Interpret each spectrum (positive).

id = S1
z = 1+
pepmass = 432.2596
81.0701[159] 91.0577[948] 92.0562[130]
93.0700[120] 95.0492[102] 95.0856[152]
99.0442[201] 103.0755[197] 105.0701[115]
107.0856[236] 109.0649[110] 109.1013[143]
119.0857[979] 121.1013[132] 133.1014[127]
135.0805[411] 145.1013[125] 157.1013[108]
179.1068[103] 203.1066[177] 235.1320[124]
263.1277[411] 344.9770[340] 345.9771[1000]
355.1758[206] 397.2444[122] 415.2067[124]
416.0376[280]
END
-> Best ion formula, uncertain: C21H38NO8+. tR 584 s.
Peaks: 355.1758 = C18H27O7+ (loss of C3H11NO); 203.1066 = C13H15O2+; 179.1068 = C11H15O2+; 157.1013 = C12H13+; 145.1013 = C11H13+; 135.0805 = C9H11O+; 133.1014 = C10H13+; 121.1013 = C9H13+; 119.0857 = C9H11+; 109.1013 = C8H13+; 109.0649 = C7H9O+; 107.0856 = C8H11+; 105.0701 = C8H9+; 103.0755 = C5H11O2+; 99.0442 = C5H7O2+; 95.0856 = C7H11+; 95.0492 = C6H7O+; 93.0700 = C7H9+; 81.0701 = C6H9+

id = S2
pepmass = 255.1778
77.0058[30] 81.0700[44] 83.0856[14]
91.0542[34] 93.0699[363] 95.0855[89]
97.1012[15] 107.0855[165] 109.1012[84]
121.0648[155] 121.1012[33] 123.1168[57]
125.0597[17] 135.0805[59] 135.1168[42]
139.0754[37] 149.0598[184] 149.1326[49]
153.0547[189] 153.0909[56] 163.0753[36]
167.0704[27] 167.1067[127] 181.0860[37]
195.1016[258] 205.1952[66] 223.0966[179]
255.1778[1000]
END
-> Best ion formula, uncertain: C15H27OS+. This scan alone may not settle the call. tR 586 s.
Peaks: 255.1778 = precursor; 205.1952 = C15H25+ (loss of H2OS); 149.1326 = C11H17+; 135.1168 = C10H15+; 135.0805 = C9H11O+; 123.1168 = C9H15+; 121.1012 = C9H13+; 121.0648 = C8H9O+; 109.1012 = C8H13+; 107.0855 = C8H11+; 97.1012 = C7H13+; 95.0855 = C7H11+; 93.0699 = C7H9+; 91.0542 = C7H7+; 81.0700 = C6H9+; 77.0058 = C2H5OS+

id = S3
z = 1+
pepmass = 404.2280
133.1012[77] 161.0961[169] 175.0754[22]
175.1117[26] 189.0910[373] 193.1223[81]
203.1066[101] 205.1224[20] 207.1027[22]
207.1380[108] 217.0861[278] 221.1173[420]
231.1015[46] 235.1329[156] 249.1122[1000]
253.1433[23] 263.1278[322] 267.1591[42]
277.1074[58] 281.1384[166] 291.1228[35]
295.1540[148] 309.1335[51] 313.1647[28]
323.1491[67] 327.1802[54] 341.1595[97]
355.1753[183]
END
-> Ion C19H34NO8+, likely [M+NH4]+ of C19H30O8; structure open. tR 590 s.
Peaks: 355.1753 = C18H27O7+ (loss of CH7NO); 341.1595 = C17H25O7+ (loss of C2H9NO); 327.1802 = C17H27O6+ (loss of C2H7NO2); 323.1491 = C17H23O6+ (loss of C2H11NO2); 309.1335 = C16H21O6+ (loss of C3H13NO2); 295.1540 = C16H23O5+; 267.1591 = C15H23O4+; 221.1173 = C13H17O3+; 217.0861 = C13H13O3+; 207.1380 = C13H19O2+; 203.1066 = C13H15O2+; 193.1223 = C12H17O2+; 189.0910 = C12H13O2+; 161.0961 = C11H13O+; 133.1012 = C10H13+

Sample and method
Source given for the study: environmental samples
Acquired on: Q Exactive
Study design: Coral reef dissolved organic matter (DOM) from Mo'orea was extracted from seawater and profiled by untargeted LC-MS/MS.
Material: seawater DOM (PPL extract)
Method: Q Exactive LC-MS/MS, PPL extract
Setting: coral reef, Mo'orea
Data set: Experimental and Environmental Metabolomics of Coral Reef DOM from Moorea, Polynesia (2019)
